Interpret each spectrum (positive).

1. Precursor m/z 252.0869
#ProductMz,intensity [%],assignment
103.0547,13,C8H7+
118.0656,10,C8H8N+
120.0810,100,C8H10N+
121.0847,8,
128.0493,5,C9H6N+
137.0599,4,C8H9O2+
146.0599,34,C9H8NO+
147.0624,4,
188.0710,7,C11H10NO2+ (CH2O2 + H2O lost)
206.0824,5,C11H12NO3+ (CH2O2 lost)
Assignment: [M+H]+ of C12H13NO5; best candidate, uncertain: n-carboxyacetyl-d-phenylalanine, O=C(O)CC(=O)NC(Cc1ccccc1)C(=O)O. Retention 3.2 min.
Chance of each structure for C12H13NO5 [M+H]+: n-carboxyacetyl-d-phenylalanine, O=C(O)CC(=O)NC(Cc1ccccc1)C(=O)O, p=0.52; other, p=0.48

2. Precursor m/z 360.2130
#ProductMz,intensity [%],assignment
84.0467,14,
86.0968,16,C5H12N+
102.0554,25,C4H8NO2+
120.0801,6,C8H10N+
132.1031,19,C6H14NO2+
138.0914,16,C8H12NO+
155.1173,8,C8H15N2O+
156.1038,26,
183.1132,77,C9H15N2O2+
184.1165,6,
196.1450,12,C10H18N3O+
197.1263,8,
201.1238,100,C9H17N2O3+
202.1246,10,
Assignment: [M+H]+ of C16H29N3O6; a weak lead is Glu-Val-Leu, CC(C)CC(NC(=O)C(NC(=O)C(N)CCC(=O)O)C(C)C)C(=O)O or something close to it. Retention 2.5 min.
Chance of each structure for C16H29N3O6 [M+H]+: Glu-Val-Leu, CC(C)CC(NC(=O)C(NC(=O)C(N)CCC(=O)O)C(C)C)C(=O)O, p=0.32; Glu-Val-Ile, CCC(C)C(NC(=O)C(NC(=O)C(N)CCC(=O)O)C(C)C)C(=O)O, p=0.11; other, p=0.57

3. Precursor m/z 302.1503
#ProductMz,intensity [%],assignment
70.0664,6,C4H8N+
84.0808,5,C5H10N+
86.0975,5,C5H12N+
114.0562,9,C5H8NO2+
116.0703,11,C5H10NO2+
129.1016,10,C6H13N2O+
130.0647,13,C9H8N+
132.0811,31,C9H10N+
137.0586,8,C8H9O2+
142.0650,8,C10H8N+
144.0793,11,C10H10N+
159.0913,100,C10H11N2+
160.0943,9,
170.0605,19,C11H8NO+
Assignment: Likely trp-pro, NC(Cc1c[nH]c2ccccc12)C(=O)N1CCCC1C(=O)O or a close isomer (C16H19N3O3, [M+H]+). Class: Carboxylic acids and derivatives. Retention 3.3 min.
Chance of each structure for C16H19N3O3 [M+H]+: trp-pro, NC(Cc1c[nH]c2ccccc12)C(=O)N1CCCC1C(=O)O, p=0.82; other, p=0.18

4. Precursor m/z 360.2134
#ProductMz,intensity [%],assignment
72.0822,20,C4H10N+
86.0968,100,C5H12N+
129.1029,23,C6H13N2O+
130.0504,13,C5H8NO3+
148.0596,36,C5H10NO4+
159.1145,19,
185.0589,10,C12H9O2+
185.1652,58,C10H21N2O+
187.1449,10,C9H19N2O2+
216.1123,13,
247.1256,20,
261.1461,11,C11H21N2O5+ (C5H9NO lost)
315.1058,23,
317.1228,15,
Assignment: [M+H]+ of C16H29N3O6; a weak lead is Leu-Val-Glu, CC(C)CC(N)C(=O)NC(C(=O)NC(CCC(=O)O)C(=O)O)C(C)C or something close to it. This scan alone may not settle the call. Retention 0.7 min.
Chance of each structure for C16H29N3O6 [M+H]+: Leu-Val-Glu, CC(C)CC(N)C(=O)NC(C(=O)NC(CCC(=O)O)C(=O)O)C(C)C, p=0.26; Ile-Val-Glu, CCC(C)C(N)C(=O)NC(C(=O)NC(CCC(=O)O)C(=O)O)C(C)C, p=0.11; other, p=0.63

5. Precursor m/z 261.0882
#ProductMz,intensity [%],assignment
98.9740,9,
115.0534,6,C9H7+
116.0623,7,
119.0841,7,C9H11+
120.0804,7,C8H10N+
129.0699,5,C10H9+
142.0643,23,C10H8N+
144.0896,5,
146.0639,5,
170.0601,100,C11H8NO+ (C2H5NO3 lost)
171.0629,13,
188.0712,29,C11H10NO2+ (C2H3NO2 lost)
189.0552,5,C11H9O3+ (C2H4N2O lost)
245.0708,6,
Assignment: [M+H]+ of C13H12N2O4; best candidate, uncertain: O=C(O)C1Cc2c([nH]c3ccccc23)C(C(=O)O)N1. Retention 1.9 min.
Chance of each structure for C13H12N2O4 [M+H]+: O=C(O)C1Cc2c([nH]c3ccccc23)C(C(=O)O)N1, p=0.55; other, p=0.45

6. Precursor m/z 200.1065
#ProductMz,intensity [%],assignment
106.0651,12,C7H8N+ (C6H6O lost)
107.0728,13,
108.0445,16,C6H6NO+ (C7H8 lost)
109.0519,100,
110.0547,6,
185.0843,6,
200.1062,25,C13H14NO+ precursor
Assignment: [M+H]+ of C13H13NO; a weak lead is 3-(4-methylanilino)phenol, Cc1ccc(Nc2cccc(O)c2)cc1 or something close to it. Class: Benzene and substituted derivatives. Retention 5.6 min.

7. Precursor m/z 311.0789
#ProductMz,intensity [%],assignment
92.0492,18,C6H6N+ from *c1ccc(N)cc1
108.0438,35,C6H6NO+
127.0493,4,C5H7N2O2+
141.0522,4,
154.0604,12,C6H8N3O2+ from *Nc1cc(OC)nc(OC)n1
155.0677,8,
156.0105,37,C6H6NO2S+ from *S(=O)(=O)c1ccc(N)cc1
156.0758,100,C6H10N3O2+ from *Nc1cc(OC)nc(OC)n1
157.0786,6,
173.0576,8,
218.0217,7,
230.0781,5,
245.1013,11,C12H13N4O2+ (H2O2S lost)
311.0792,16,C12H15N4O4S+ precursor
Assignment: [M+H]+ of C12H14N4O4S, probably Sulfadimethoxine, COc1cc(NS(=O)(=O)c2ccc(N)cc2)nc(OC)n1. Class: Benzene and substituted derivatives. Retention 4.4 min.
Chance of each structure for C12H14N4O4S [M+H]+: Sulfadimethoxine, COc1cc(NS(=O)(=O)c2ccc(N)cc2)nc(OC)n1, p=0.79; sulphamoprine, COc1cc(OC)nc(NS(=O)(=O)c2ccc(N)cc2)n1, p=0.09; Sulfadoxine, COc1ncnc(NS(=O)(=O)c2ccc(N)cc2)c1OC, p=0.05; other, p=0.07

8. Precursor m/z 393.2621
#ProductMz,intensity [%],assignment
81.0337,29,C5H5O+
81.0703,12,C6H9+
93.0705,18,C7H9+
95.0496,22,C6H7O+
105.0703,25,C8H9+
107.0490,16,C7H7O+
117.0688,13,C9H9+
121.1018,16,C9H13+
131.0847,53,C10H11+
145.1008,18,C11H13+
147.0792,100,C10H11O+
149.0952,31,C10H13O+
151.1109,28,C10H15O+
165.1260,14,C11H17O+
Assignment: C23H37O5+; most likely C23H36O5 as [M+H]+. No structure assigned. Retention 7.2 min.

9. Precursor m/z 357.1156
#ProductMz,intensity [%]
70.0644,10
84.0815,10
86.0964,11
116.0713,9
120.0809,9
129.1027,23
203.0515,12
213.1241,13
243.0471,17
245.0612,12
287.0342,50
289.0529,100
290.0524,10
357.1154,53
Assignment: Precursor loses C5H8 to 289.0529. Small ions: 116.0713 C5H10NO2+, 86.0964 C5H12N+, 84.0815 C5H10N+, 70.0644 C4H8N+. Formula: undetermined. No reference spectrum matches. Retention 3.1 min.

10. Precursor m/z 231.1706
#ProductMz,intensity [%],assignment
69.0705,5,C5H9+
70.0656,14,C4H8N+
72.0822,3,
74.0604,4,
84.0824,3,
86.0969,100,C5H12N+
87.0999,6,
116.0705,31,C5H10NO2+
117.0722,4,
120.0830,3,
129.1013,4,
130.0666,5,
185.0688,6,
229.1526,3,
Assignment: [M+H]+ of C11H22N2O3; a weak lead is H-Ile-Val-OH, CCC(C)C(N)C(=O)NC(C(=O)O)C(C)C or something close to it. Class: Carboxylic acids and derivatives. Retention 0.8 min.
Chance of each structure for C11H22N2O3 [M+H]+: H-Ile-Val-OH, CCC(C)C(N)C(=O)NC(C(=O)O)C(C)C, p=0.11; Leucylvaline, CC(C)CC(N)C(=O)NC(C(=O)O)C(C)C, p=0.09; other, p=0.80

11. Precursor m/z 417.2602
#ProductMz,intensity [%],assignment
113.0594,1,C6H9O2+
125.0202,2,C4H6NaO3+
315.2285,13,
316.2324,3,
339.2312,1,
357.2380,2,C21H34NaO3+ (C2H4O2 lost)
358.2420,1,
399.2475,1,C23H36NaO4+ (H2O lost)
417.2601,100,C23H38NaO5+ precursor
Assignment: C23H38NaO5+; most likely C23H38O5 as [M+Na]+. No structure assigned. This scan alone may not settle the call. Retention 7.0 min.

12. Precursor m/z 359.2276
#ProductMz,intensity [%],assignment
86.0967,41,C5H12N+
116.0707,26,C5H10NO2+
120.0804,47,C8H10N+
129.1021,42,C6H13N2O+
132.1020,16,C6H14NO2+
141.1014,55,C7H13N2O+
155.1180,51,C8H15N2O+
156.1007,43,
183.1125,34,C9H15N2O2+
187.0867,17,C11H11N2O+
188.0700,39,C11H10NO2+
200.1384,57,C9H18N3O2+
201.1229,100,C9H17N2O3+
213.1238,53,C10H17N2O3+
Assignment: [M+H]+ of C16H30N4O5; a weak lead is Asn-Ile-Leu, CCC(C)C(NC(=O)C(N)CC(N)=O)C(=O)NC(CC(C)C)C(=O)O or something close to it. Retention 3.4 min.

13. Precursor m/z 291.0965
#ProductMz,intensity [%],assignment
130.0648,61,C9H8N+
132.0808,31,C9H10N+
142.0649,13,C10H8N+
146.0599,25,C9H8NO+
158.0829,10,
159.0910,100,C10H11N2+
160.0926,9,
170.0594,36,C11H8NO+
184.0758,11,C12H10NO+
185.0703,57,C11H9N2O+
188.0702,30,C11H10NO2+
200.0705,10,C12H10NO2+ (C2H5NO3 lost)
227.0807,23,C13H11N2O2+ (CH2O2 + H2O lost)
245.0906,12,C13H13N2O3+ (CH2O2 lost)
Assignment: [M+H]+ of C14H14N2O5; best candidate, uncertain: Malonyltryptophan, O=C(O)CC(=O)NC(Cc1c[nH]c2ccccc12)C(=O)O. Class: Carboxylic acids and derivatives. Retention 3.6 min.
Chance of each structure for C14H14N2O5 [M+H]+: Malonyltryptophan, O=C(O)CC(=O)NC(Cc1c[nH]c2ccccc12)C(=O)O, p=0.67; other, p=0.33

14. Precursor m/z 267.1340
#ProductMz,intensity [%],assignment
74.0605,10,C3H8NO+
91.0548,7,C7H7+
103.0539,6,C8H7+
119.0480,13,C8H7O+
120.0808,100,C8H10N+
121.0687,6,
121.0856,9,
134.0596,14,C8H8NO+
136.0753,42,C8H10NO+
137.0815,7,
149.0597,6,C9H9O2+
162.0550,28,C9H8NO2+
166.0865,23,C9H12NO2+
176.1077,5,C11H14NO+ (C2H5NO3 lost)
Assignment: Tentative composition C13H19N2O4+. Retention 0.9 min.

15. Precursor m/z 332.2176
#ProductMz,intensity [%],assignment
84.0810,3,
86.0968,32,C5H12N+
87.0991,4,
105.0666,4,
128.1065,17,C7H14NO+
129.1046,3,
144.1012,6,C7H14NO2+
149.0593,4,C9H9O2+
173.1283,100,C8H17N2O2+
174.1304,7,
201.1225,3,
Assignment: [M+H]+ of C15H29N3O5; a weak lead is Ser-Ile-Leu, CCC(C)C(NC(=O)C(N)CO)C(=O)NC(CC(C)C)C(=O)O or something close to it. Class: Carboxylic acids and derivatives. Retention 3.4 min.
Chance of each structure for C15H29N3O5 [M+H]+: Ser-Ile-Ile, CCC(C)C(NC(=O)C(NC(=O)C(N)CO)C(C)CC)C(=O)O, p=0.16; Ser-Ile-Leu, CCC(C)C(NC(=O)C(N)CO)C(=O)NC(CC(C)C)C(=O)O, p=0.10; Ser-Leu-Leu, CC(C)CC(NC(=O)C(CC(C)C)NC(=O)C(N)CO)C(=O)O, p=0.04; Ser-Leu-Ile, CCC(C)C(NC(=O)C(CC(C)C)NC(=O)C(N)CO)C(=O)O, p=0.04; other, p=0.66

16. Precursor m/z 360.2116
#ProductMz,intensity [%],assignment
86.0968,24,C5H12N+
100.0386,3,
132.1014,4,
138.0911,5,C8H12NO+
141.1010,15,C7H13N2O+
143.1175,5,C7H15N2O+
156.1015,25,C8H14NO2+
157.1042,3,
183.1122,8,C9H15N2O2+
184.0962,7,C9H14NO3+
201.1225,100,C9H17N2O3+
202.1258,9,
Assignment: [M+H]+ of C16H29N3O6; a weak lead is Asp-Leu-Ile, CCC(C)C(NC(=O)C(CC(C)C)NC(=O)C(N)CC(=O)O)C(=O)O or something close to it. Class: Polypeptides. Retention 3.6 min.
Chance of each structure for C16H29N3O6 [M+H]+: Asp-Ile-Ile, CCC(C)C(NC(=O)C(NC(=O)C(N)CC(=O)O)C(C)CC)C(=O)O, p=0.11; Asp-Leu-Ile, CCC(C)C(NC(=O)C(CC(C)C)NC(=O)C(N)CC(=O)O)C(=O)O, p=0.08; Asp-Leu-Leu, CC(C)CC(NC(=O)C(CC(C)C)NC(=O)C(N)CC(=O)O)C(=O)O, p=0.07; Asp-Ile-Leu, CCC(C)C(NC(=O)C(N)CC(=O)O)C(=O)NC(CC(C)C)C(=O)O, p=0.07; other, p=0.67

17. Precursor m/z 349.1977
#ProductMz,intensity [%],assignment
81.0700,7,C6H9+
95.0820,13,
105.0712,8,C8H9+
107.0864,7,C8H11+
109.1011,9,C8H13+
113.0606,10,C6H9O2+
147.1165,7,C11H15+
159.1168,6,C12H15+
203.1422,6,C14H19O+
233.1524,6,C15H21O2+
233.1866,6,
251.1998,8,C16H27O2+ (C4H2O3 lost)
315.2332,7,
349.1977,100,C20H29O5+ precursor
Assignment: Tentative composition C20H29O5+. This scan alone may not settle the call. Retention 5.7 min.

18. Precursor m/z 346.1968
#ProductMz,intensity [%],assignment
86.0966,22,C5H12N+
100.0395,6,C4H6NO2+
116.0711,8,C5H10NO2+
118.0854,5,C5H12NO2+
127.0881,6,C6H11N2O+
130.0525,4,
141.1023,23,C7H13N2O+
147.0455,7,C9H7O2+
156.1016,26,C8H14NO2+
157.1055,6,
184.0976,8,C9H14NO3+
186.1250,10,
201.1239,100,C9H17N2O3+
202.1266,8,
Assignment: C15H28N3O6+; most likely C15H27N3O6 as [M+H]+. No structure assigned. Retention 2.5 min.
Chance of each structure for C15H27N3O6 [M+H]+: Asp-Ile-Val, CCC(C)C(NC(=O)C(N)CC(=O)O)C(=O)NC(C(=O)O)C(C)C, p=0.15; Asp-Leu-Val, CC(C)CC(NC(=O)C(N)CC(=O)O)C(=O)NC(C(=O)O)C(C)C, p=0.12; other, p=0.73

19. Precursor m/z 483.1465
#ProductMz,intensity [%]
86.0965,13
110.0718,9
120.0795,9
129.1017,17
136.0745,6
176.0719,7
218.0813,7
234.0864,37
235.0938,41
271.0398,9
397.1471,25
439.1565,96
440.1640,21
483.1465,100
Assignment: Precursor loses CO2 to 439.1565, C3H2O3 to 397.1471. Small ions: 86.0965 C5H12N+. Formula: undetermined. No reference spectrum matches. Retention 3.4 min.

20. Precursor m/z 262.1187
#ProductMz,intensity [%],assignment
118.0631,16,
120.0807,52,C8H10N+
130.0649,13,C9H8N+
131.0509,10,
132.0795,22,C9H10N+
142.0649,25,C10H8N+
143.0702,10,
144.0799,17,C10H10N+
146.0599,70,C9H8NO+
159.0905,22,C10H11N2+
170.0599,92,C11H8NO+ (C2H8N2O2 lost)
171.0629,14,
188.0711,100,C11H10NO2+ (C2H6N2O lost)
189.0714,10,
Assignment: C13H16N3O3+; most likely C13H15N3O3 as [M+H]+. No structure assigned. Retention 1.6 min.
Chance of each structure for C13H15N3O3 [M+H]+: Glycyl-tryptophan, NCC(=O)NC(Cc1c[nH]c2ccccc12)C(=O)O, p=0.49; other, p=0.51

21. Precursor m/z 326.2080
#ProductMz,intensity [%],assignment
70.0666,16,C4H8N+
86.0984,11,
98.0590,5,C5H8NO+
110.0727,5,
116.0709,32,C5H10NO2+
120.0811,38,C8H10N+
129.0984,5,
136.0763,9,C8H10NO+
141.1013,12,C7H13N2O+
177.1059,8,
186.1254,13,
211.1431,5,C11H19N2O2+
213.1226,100,C10H17N2O3+
214.1273,9,
Assignment: [M+H]+ of C16H27N3O4; a weak lead is Ile-Pro-Pro, CCC(C)C(N)C(=O)N1CCCC1C(=O)N1CCCC1C(=O)O or something close to it. Retention 0.9 min.
Chance of each structure for C16H27N3O4 [M+H]+: Ile-Pro-Pro, CCC(C)C(N)C(=O)N1CCCC1C(=O)N1CCCC1C(=O)O, p=0.34; Leu-Pro-Pro, CC(C)CC(N)C(=O)N1CCCC1C(=O)N1CCCC1C(=O)O, p=0.30; other, p=0.36

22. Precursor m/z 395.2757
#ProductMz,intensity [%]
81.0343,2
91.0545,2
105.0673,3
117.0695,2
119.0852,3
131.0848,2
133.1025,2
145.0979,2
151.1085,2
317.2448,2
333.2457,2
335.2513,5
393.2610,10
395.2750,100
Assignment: Small ions: 91.0545 C7H7+. Commonly read as 91.0545 (benzyl or tropylium), though other structures fit. Formula candidates: C18H39N2O7+ (score 0.14, explains 91%). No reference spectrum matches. Retention 5.9 min.

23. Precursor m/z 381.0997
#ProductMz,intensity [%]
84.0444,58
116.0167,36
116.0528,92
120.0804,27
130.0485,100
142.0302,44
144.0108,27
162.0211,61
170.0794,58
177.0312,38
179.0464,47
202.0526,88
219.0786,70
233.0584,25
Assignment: Formula: undetermined. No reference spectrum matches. Retention 4.0 min.

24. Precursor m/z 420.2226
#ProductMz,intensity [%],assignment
86.0969,4,
110.0701,5,
120.0796,7,C8H10N+
129.1033,8,
136.0613,100,C4H10NO4+
137.0640,6,
151.0376,5,C8H7O3+
169.0490,16,C8H9O4+
170.0533,5,
201.1214,5,
318.1900,8,C15H28NO6+
342.1901,15,C17H28NO6+ (C2H6O3 lost)
402.2094,5,C19H32NO8+ (H2O lost)
420.2218,28,C19H34NO9+ precursor
Assignment: C19H34NO9+; most likely C19H33NO9 as [M+H]+. No structure assigned. Class: Fatty Acyls. This scan alone may not settle the call. Retention 3.7 min.

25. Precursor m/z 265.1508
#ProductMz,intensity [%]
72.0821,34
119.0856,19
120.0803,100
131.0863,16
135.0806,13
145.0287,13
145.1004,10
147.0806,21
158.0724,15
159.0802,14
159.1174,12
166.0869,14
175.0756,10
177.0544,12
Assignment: Small ions: 72.0821 C4H10N+. Formula: undetermined. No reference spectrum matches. Retention 2.0 min.

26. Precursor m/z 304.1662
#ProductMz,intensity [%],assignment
116.0709,4,C5H10NO2+
129.1044,5,
130.0654,15,C9H8N+
132.0804,48,C9H10N+
133.0849,5,
142.0643,8,C10H8N+
143.0718,4,C7H11O3+
144.0806,33,C10H10N+
146.0585,7,C9H8NO+
159.0923,100,C10H11N2+
160.0960,12,
170.0603,16,C11H8NO+
188.0702,22,C11H10NO2+
287.1382,8,C16H19N2O3+ (NH3 lost)
Assignment: Likely tryptophylvaline, CC(C)C(NC(=O)C(N)Cc1c[nH]c2ccccc12)C(=O)O or a close isomer (C16H21N3O3, [M+H]+). Retention 3.0 min.
Chance of each structure for C16H21N3O3 [M+H]+: tryptophylvaline, CC(C)C(NC(=O)C(N)Cc1c[nH]c2ccccc12)C(=O)O, p=0.71; other, p=0.29

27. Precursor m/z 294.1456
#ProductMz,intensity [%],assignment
83.0602,10,C4H7N2+
84.0462,20,
86.0971,21,C5H12N+
119.0490,5,C8H7O+
120.0807,100,C8H10N+
121.0834,12,
129.1028,6,C6H13N2O+
136.0752,9,C8H10NO+
147.0443,7,C9H7O2+
166.0869,39,C9H12NO2+
167.0922,5,
186.0916,8,C12H12NO+
231.1135,13,C13H15N2O2+ (CH5NO2 lost)
276.1346,23,C14H18N3O3+ (H2O lost)
Assignment: Likely Gln-Phe, NC(=O)CCC(N)C(=O)NC(Cc1ccccc1)C(=O)O or a close isomer (C14H19N3O4, [M+H]+). Class: Carboxylic acids and derivatives. Retention 0.9 min.
Chance of each structure for C14H19N3O4 [M+H]+: Gln-Phe, NC(=O)CCC(N)C(=O)NC(Cc1ccccc1)C(=O)O, p=0.73; other, p=0.27

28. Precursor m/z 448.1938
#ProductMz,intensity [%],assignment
119.0865,8,C9H11+
161.0962,11,C11H13O+
193.0907,9,
201.1260,11,
217.1226,15,C14H17O2+
247.1337,12,
259.1192,100,
260.1186,14,C17H14N3+
265.1437,38,
284.1151,16,
301.1446,10,
302.1247,29,C14H16N5O3+
406.1716,25,C18H24N5O6+ (CH2N2 lost)
448.1913,39,C19H26N7O6+ precursor
Assignment: [M+H]+ of C19H25N7O6; best candidate, uncertain: NC1=NC2NCC(CNc3ccc(C(=O)NC(CCC(=O)O)C(=O)O)cc3)NC2C(=O)N1. Class: Carboxylic acids and derivatives. This scan alone may not settle the call. Retention 2.0 min.
Chance of each structure for C19H25N7O6 [M+H]+: NC1=NC2NCC(CNc3ccc(C(=O)NC(CCC(=O)O)C(=O)O)cc3)NC2C(=O)N1, p=0.52; other, p=0.48

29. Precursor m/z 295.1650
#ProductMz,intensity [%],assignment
83.0620,7,C4H7N2+
84.0447,21,C4H6NO+
86.0970,31,C5H12N+
102.0571,4,
120.0810,100,C8H10N+
121.0843,10,
123.0451,6,C7H7O2+
136.0769,14,C8H10NO+
147.0445,6,C9H7O2+
165.0544,7,C9H9O3+
166.0870,30,C9H12NO2+
186.0896,7,C12H12NO+
231.1145,11,C13H15N2O2+ (C2H8O2 lost)
276.1354,8,
Assignment: C15H23N2O4+; most likely C15H22N2O4 as [M+H]+. No structure assigned. Class: Carboxylic acids and derivatives. Retention 0.9 min.
Chance of each structure for C15H22N2O4 [M+H]+: 2-(6-aminohexanoylamino)-3-(4-hydroxyphenyl)propanoic acid, NCCCCCC(=O)NC(Cc1ccc(O)cc1)C(=O)O, p=0.14; H-Leu-Tyr-OH, CC(C)CC(N)C(=O)NC(Cc1ccc(O)cc1)C(=O)O, p=0.13; Ile-Tyr, CCC(C)C(N)C(=O)NC(Cc1ccc(O)cc1)C(=O)O, p=0.04; other, p=0.69

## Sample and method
Source given for the study: food metagenome
Instrument: maXis
Extract: ethanol-water
Method: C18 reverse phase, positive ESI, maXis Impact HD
Material: food
Study: GFOP - Food - Plate1-26;28
